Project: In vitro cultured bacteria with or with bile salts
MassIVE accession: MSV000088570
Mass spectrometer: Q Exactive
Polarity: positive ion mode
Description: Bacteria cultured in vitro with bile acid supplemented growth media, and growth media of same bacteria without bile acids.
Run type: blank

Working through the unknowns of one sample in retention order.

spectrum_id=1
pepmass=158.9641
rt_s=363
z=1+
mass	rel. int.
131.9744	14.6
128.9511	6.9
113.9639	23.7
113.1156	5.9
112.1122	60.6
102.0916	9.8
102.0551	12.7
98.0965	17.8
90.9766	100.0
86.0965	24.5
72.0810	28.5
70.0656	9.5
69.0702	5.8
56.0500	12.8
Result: Reads as inorganic or metal-containing ion. A better scan would help confirm this. Confidence 0.78.

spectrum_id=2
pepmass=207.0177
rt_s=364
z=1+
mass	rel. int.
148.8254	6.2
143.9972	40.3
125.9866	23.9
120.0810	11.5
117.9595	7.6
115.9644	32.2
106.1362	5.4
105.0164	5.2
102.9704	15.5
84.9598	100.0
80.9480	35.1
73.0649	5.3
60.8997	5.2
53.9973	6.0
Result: Reads as inorganic or metal-containing ion. Confidence 0.80.

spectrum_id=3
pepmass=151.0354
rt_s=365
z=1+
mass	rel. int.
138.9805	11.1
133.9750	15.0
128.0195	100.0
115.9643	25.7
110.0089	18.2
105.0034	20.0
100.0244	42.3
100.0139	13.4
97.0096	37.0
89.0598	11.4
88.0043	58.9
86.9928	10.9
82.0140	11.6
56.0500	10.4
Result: Likely magnesium adduct ion: MgC5H7N2O2+. A better scan would help confirm this. Confidence 0.77.
